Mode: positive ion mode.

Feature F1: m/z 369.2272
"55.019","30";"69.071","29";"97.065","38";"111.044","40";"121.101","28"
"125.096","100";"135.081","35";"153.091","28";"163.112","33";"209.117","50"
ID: Ion C20H33O6+, likely [M+H]+ of C20H32O6; structure open. Estimated probability 0.82. Observed at 5.1 min.
Peaks:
- 55.019 C3H3O+
- 69.071 C5H9+
- 97.065 C6H9O+
- 111.044 C6H7O2+
- 121.101 C9H13+
- 125.096 C8H13O+
- 135.081 C9H11O+
- 153.091 C9H13O2+
- 163.112 C11H15O+
- 209.117 C12H17O3+

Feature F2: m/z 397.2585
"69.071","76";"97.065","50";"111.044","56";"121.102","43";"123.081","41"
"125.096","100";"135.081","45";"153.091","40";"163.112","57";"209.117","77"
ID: Ion C22H37O6+, likely [M+H]+ of C22H36O6; structure open. Estimated probability 0.83. Observed at 5.6 min.
Peaks:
- 69.071 C5H9+
- 97.065 C6H9O+
- 111.044 C6H7O2+
- 121.102 C9H13+
- 123.081 C8H11O+
- 125.096 C8H13O+
- 135.081 C9H11O+
- 153.091 C9H13O2+
- 163.112 C11H15O+
- 209.117 C12H17O3+

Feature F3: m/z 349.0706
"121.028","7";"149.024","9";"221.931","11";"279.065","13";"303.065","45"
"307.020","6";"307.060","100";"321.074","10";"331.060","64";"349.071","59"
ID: Ion C20H13O6+, likely [M+H]+ of C20H12O6; structure open. Estimated probability 0.74. Observed at 4.9 min.
Peaks:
- 121.028 C7H5O2+
- 149.024 C8H5O3+
- 303.065 C19H11O4+
- 307.060 C18H11O5+
- 331.060 C20H11O5+
- 349.071 C20H13O6+ precursor
Ranked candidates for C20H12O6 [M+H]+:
- 5% Sphaerolone, O=C1C=C2OC3(O)CC(=O)c4c(O)cccc4C3=C2c2cccc(O)c21
- 3% 8-acetyl-1,6,11-trihydroxytetracene-5,12-dione, CC(=O)c1ccc2c(O)c3c(c(O)c2c1)C(=O)c1cccc(O)c1C3=O
- 3% O=C1C2=C3C(=O)c4c(O)cccc4C3(O)CC2C(=O)c2c(O)cccc21
- 89% other

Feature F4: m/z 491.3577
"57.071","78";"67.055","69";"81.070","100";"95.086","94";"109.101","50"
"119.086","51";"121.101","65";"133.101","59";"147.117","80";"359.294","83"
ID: Ion C26H51O8+, likely [M+H]+ of C26H50O8; structure open. Another ion of the same compound would help confirm this. Estimated probability 0.84. Observed at 4.7 min.
Peaks:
- 57.071 C4H9+
- 67.055 C5H7+
- 81.070 C6H9+
- 95.086 C7H11+
- 109.101 C8H13+
- 119.086 C9H11+
- 121.101 C9H13+
- 133.101 C10H13+
- 147.117 C11H15+

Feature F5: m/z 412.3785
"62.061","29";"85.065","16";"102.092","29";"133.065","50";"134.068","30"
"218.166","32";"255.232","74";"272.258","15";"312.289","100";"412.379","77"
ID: Ion C25H50NO3+, likely [M+H]+ of C25H49NO3; structure open. Estimated probability 0.85. Observed at 5.1 min.
Peaks:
- 62.061 C2H8NO+
- 85.065 C5H9O+
- 102.092 C5H12NO+
- 133.065 C9H9O+
- 255.232 C16H31O2+
- 272.258 C16H34NO2+
- 312.289 C19H38NO2+
- 412.379 C25H50NO3+ precursor
Ranked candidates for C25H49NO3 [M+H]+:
- 18% CCCCCCCCCCCCCC(=O)OCCN1C(C)(C)CC(O)CC1(C)C (in silico)
- 82% other

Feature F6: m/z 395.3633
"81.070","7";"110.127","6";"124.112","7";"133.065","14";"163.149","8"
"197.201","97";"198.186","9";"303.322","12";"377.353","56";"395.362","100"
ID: Best ion formula, uncertain: C24H47N2O2+. Estimated probability 0.78. Observed at 5.4 min.
Peaks:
- 81.070 C6H9+
- 124.112 C8H14N+
- 133.065 C9H9O+
- 163.149 C12H19+
- 197.201 C12H25N2+
- 198.186 C12H24NO+
- 377.353 C24H45N2O+
- 395.362 C24H47N2O2+ precursor
Ranked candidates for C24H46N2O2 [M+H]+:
- 35% 1,14-diazacyclohexacosane-2,15-dione, O=C1CCCCCCCCCCCNC(=O)CCCCCCCCCCCN1
- 65% other

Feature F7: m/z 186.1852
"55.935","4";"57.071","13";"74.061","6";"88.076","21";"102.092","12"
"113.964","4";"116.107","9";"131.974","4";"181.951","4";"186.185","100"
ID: Likely undecanamide, CCCCCCCCCCC(N)=O or a close isomer (C11H23NO, [M+H]+). Likely class: Fatty Acyls. Estimated probability 0.71. Observed at 5.1 min.
Peaks:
- 57.071 C4H9+
- 74.061 C3H8NO+
- 88.076 C4H10NO+
- 102.092 C5H12NO+
- 116.107 C6H14NO+
- 186.185 C11H24NO+ precursor
Ranked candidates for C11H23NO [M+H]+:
- 71% undecanamide, CCCCCCCCCCC(N)=O
- 29% other

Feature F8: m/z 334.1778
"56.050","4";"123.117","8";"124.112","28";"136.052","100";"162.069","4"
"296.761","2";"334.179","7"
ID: Formula candidates: C15H29NO5P+ 0.67. If right, neutral C15H28NO5P, [M+H]+. Under C15H29NO5P+: main product ions: 124.112 C8H14N+, 123.117 C9H15+, 56.050 C3H6N+. Observed at 5.5 min.

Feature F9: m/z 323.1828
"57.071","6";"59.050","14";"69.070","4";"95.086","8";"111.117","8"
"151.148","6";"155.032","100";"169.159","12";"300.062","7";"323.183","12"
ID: Best ion formula, uncertain: C16H28NaO5+. Estimated probability 0.66. Observed at 5.3 min.
Peaks:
- 57.071 C4H9+
- 59.050 C3H7O+
- 95.086 C7H11+
- 111.117 C8H15+
- 151.148 C11H19+
- 155.032 C5H8NaO4+
- 169.159 C11H21O+
- 323.183 C16H28NaO5+ precursor

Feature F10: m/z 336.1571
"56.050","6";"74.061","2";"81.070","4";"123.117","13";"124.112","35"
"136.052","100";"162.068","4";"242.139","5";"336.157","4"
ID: Best ion formula, uncertain: C15H27ClNO5+. Estimated probability 0.50. Observed at 4.9 min.
Peaks:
- 56.050 C3H6N+
- 123.117 C9H15+
- 124.112 C8H14N+
- 136.052 C5H11ClNO+
- 162.068 C7H13ClNO+
- 242.139 C12H20NO4+
- 336.157 C15H27ClNO5+ precursor
Ranked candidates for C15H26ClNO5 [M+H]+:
- 15% CC1(C)CC(OC(=O)CCC(=O)O)CC(C)(C)N1OCCCl (in silico)
- 85% other

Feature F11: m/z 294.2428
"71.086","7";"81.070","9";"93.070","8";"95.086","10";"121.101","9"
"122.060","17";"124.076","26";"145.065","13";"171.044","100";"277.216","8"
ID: Ion formula C18H32NO2+; adduct and structure open. Observed at 5.4 min.

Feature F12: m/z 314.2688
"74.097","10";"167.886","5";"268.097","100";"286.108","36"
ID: Best ion formula, uncertain: C18H36NO3+. Much of the strong signal is not assigned to this ion. Observed at 4.9 min.

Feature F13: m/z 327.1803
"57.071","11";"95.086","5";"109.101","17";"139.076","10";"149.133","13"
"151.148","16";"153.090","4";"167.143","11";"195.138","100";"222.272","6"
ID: Ion C17H27O6+, likely [M+H]+ of C17H26O6; structure open. Estimated probability 0.77. Observed at 4.8 min.
Peaks:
- 57.071 C4H9+
- 95.086 C7H11+
- 109.101 C8H13+
- 139.076 C8H11O2+
- 149.133 C11H17+
- 151.148 C11H19+
- 167.143 C11H19O+
- 195.138 C12H19O2+

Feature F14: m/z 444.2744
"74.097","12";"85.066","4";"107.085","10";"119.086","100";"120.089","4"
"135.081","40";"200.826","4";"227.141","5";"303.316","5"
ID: Low-mass fragments fit 135.081 C9H11O+, 119.086 C9H11+, 107.085 C8H11+, 74.097 C4H12N+. Observed at 5.5 min.

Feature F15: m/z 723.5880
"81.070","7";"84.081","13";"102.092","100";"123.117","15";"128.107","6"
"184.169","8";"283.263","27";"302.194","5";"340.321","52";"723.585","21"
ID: Best ion formula, uncertain: C42H79N2O7+. Estimated probability 0.76. Observed at 5.3 min.
Peaks:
- 81.070 C6H9+
- 84.081 C5H10N+
- 102.092 C5H12NO+
- 123.117 C9H15+
- 128.107 C7H14NO+
- 283.263 C18H35O2+
- 340.321 C21H42NO2+
- 723.585 C42H79N2O7+ precursor

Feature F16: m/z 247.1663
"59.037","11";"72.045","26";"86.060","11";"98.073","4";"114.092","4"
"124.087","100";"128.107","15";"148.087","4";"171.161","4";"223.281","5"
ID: Ion formula C12H19N6+; adduct and structure open. This scan alone may not settle the call. Estimated probability 0.90. Observed at 4.8 min.
Peaks:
- 124.087 C6H10N3+

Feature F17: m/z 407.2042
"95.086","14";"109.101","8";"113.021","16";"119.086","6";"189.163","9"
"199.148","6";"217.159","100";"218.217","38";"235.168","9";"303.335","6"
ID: Best ion formula, uncertain: C20H32NaO7+. Estimated probability 0.55. Observed at 4.9 min.
Peaks:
- 95.086 C7H11+
- 109.101 C8H13+
- 113.021 C3H6NaO3+
- 119.086 C9H11+
- 199.148 C15H19+
- 217.159 C15H21O+
- 235.168 C13H24NaO2+

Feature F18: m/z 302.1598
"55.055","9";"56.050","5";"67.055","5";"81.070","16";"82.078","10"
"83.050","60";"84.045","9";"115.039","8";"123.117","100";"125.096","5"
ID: Best ion formula, uncertain: C14H24NO6+. Estimated probability 0.53. Observed at 5.2 min.
Peaks:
- 55.055 C4H7+
- 56.050 C3H6N+
- 67.055 C5H7+
- 81.070 C6H9+
- 83.050 C5H7O+
- 84.045 C4H6NO+
- 115.039 C5H7O3+
- 123.117 C9H15+
- 125.096 C8H13O+

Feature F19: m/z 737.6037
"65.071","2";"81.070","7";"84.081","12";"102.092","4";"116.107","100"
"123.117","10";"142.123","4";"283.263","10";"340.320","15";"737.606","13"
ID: Low-mass fragments fit 123.117 C9H15+, 116.107 C6H14NO+, 84.081 C5H10N+, 81.070 C6H9+. Observed at 5.4 min.

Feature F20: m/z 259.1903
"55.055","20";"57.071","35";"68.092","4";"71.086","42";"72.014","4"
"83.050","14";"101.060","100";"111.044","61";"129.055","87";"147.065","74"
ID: Likely Mono(2-ethylhexyl) adipate, CCCCC(CC)COC(=O)CCCCC(=O)O or a close isomer (C14H26O4, [M+H]+). Likely class: Fatty Acyls. Estimated probability 0.83. Observed at 5.5 min.
Peaks:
- 55.055 C4H7+
- 57.071 C4H9+
- 71.086 C5H11+
- 83.050 C5H7O+
- 101.060 C5H9O2+
- 111.044 C6H7O2+
- 129.055 C6H9O3+
- 147.065 C6H11O4+
Ranked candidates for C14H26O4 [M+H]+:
- 20% Mono(2-ethylhexyl) adipate, CCCCC(CC)COC(=O)CCCCC(=O)O
- 4% Diisobutyl adipate, CC(C)COC(=O)CCCCC(=O)OCC(C)C
- 76% other

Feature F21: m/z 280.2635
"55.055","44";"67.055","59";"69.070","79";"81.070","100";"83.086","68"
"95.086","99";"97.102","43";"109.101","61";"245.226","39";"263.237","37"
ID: Tentatively the lipid FA 18:2 amide (C18H33NO, [M+H]+). Estimated probability 0.66. Observed at 5.5 min.
Peaks:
- 55.055 C4H7+
- 67.055 C5H7+
- 69.070 C5H9+
- 81.070 C6H9+
- 83.086 C6H11+
- 95.086 C7H11+
- 97.102 C7H13+
- 109.101 C8H13+
- 245.226 C18H29+
- 263.237 C18H31O+

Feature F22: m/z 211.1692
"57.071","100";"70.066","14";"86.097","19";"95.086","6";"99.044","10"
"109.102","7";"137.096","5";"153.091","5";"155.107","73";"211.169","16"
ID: Mass differences fit C4H8 to 155.107. Low-mass fragments fit 155.107 C9H15O2+, 137.096 C9H13O+, 109.102 C8H13+, 99.044 C5H7O2+, 95.086 C7H11+. Observed at 4.7 min.

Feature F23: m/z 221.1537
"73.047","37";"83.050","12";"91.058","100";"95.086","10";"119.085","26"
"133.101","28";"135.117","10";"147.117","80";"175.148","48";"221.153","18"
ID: Ion C14H21O2+, likely [M+H]+ of C14H20O2; structure open. Estimated probability 0.70. Observed at 4.8 min.
Peaks:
- 83.050 C5H7O+
- 95.086 C7H11+
- 119.085 C9H11+
- 133.101 C10H13+
- 135.117 C10H15+
- 147.117 C11H15+
- 175.148 C13H19+
- 221.153 C14H21O2+ precursor

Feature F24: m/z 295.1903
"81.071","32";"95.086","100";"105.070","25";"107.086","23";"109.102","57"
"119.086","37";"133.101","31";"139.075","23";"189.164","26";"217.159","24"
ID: Ion C17H27O4+, likely [M+H]+ of C17H26O4; structure open. Estimated probability 0.88. Observed at 5.5 min.
Peaks:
- 81.071 C6H9+
- 95.086 C7H11+
- 105.070 C8H9+
- 107.086 C8H11+
- 109.102 C8H13+
- 119.086 C9H11+
- 133.101 C10H13+
- 139.075 C8H11O2+
- 189.164 C14H21+
- 217.159 C15H21O+

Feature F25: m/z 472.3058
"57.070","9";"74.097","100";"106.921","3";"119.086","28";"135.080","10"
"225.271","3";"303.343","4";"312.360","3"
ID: Formula candidates: C28H42NO5+ 0.77. Under C28H42NO5+: assigned ions: 135.080 C9H11O+, 119.086 C9H11+, 74.097 C4H12N+, 57.070 C4H9+. Observed at 5.5 min.

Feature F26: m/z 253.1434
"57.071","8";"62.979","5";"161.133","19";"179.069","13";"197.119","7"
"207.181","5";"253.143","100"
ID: Best ion formula, uncertain: C14H21O4+. Estimated probability 0.66. Observed at 4.8 min.
Peaks:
- 57.071 C4H9+
- 161.133 C12H17+
- 197.119 C11H17O3+
- 253.143 C14H21O4+ precursor

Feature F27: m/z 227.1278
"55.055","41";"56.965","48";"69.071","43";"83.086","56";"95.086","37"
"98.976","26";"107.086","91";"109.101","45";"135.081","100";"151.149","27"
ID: Mass differences fit C5H8O4 to 95.086. Low-mass fragments fit 151.149 C11H19+, 135.081 C9H11O+, 109.101 C8H13+, 107.086 C8H11+, 95.086 C7H11+, 83.086 C6H11+. Observed at 5.1 min.

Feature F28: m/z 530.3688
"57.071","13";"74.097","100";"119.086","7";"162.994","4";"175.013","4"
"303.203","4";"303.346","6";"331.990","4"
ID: Low-mass fragments fit 119.086 C9H11+, 74.097 C4H12N+. Observed at 5.6 min.

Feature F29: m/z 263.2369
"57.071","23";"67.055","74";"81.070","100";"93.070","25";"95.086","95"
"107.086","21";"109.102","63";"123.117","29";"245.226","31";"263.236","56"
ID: Ion formula C18H31O+; adduct and structure open. Estimated probability 1.00. Observed at 5.5 min.
Peaks:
- 57.071 C4H9+
- 67.055 C5H7+
- 81.070 C6H9+
- 93.070 C7H9+
- 95.086 C7H11+
- 107.086 C8H11+
- 109.102 C8H13+
- 123.117 C9H15+
- 245.226 C18H29+
- 263.236 C18H31O+ precursor

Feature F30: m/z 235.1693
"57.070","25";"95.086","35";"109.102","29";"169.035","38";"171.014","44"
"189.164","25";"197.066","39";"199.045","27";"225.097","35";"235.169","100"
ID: Ion formula C15H23O2+; adduct and structure open. Estimated probability 1.00. Observed at 4.9 min.
Peaks:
- 57.070 C4H9+
- 95.086 C7H11+
- 109.102 C8H13+
- 189.164 C14H21+
- 235.169 C15H23O2+ precursor

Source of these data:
The study covers: Botrytis cinerea, Bacillus subtilis
Acquired on: Q Exactive HF
Study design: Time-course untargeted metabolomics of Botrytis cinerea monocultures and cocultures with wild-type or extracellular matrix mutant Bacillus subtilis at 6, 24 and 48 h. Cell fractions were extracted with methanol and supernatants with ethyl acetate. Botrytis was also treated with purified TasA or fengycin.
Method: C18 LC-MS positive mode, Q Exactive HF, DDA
Project: Botrytis-Bacillus - Interaction
Keywords: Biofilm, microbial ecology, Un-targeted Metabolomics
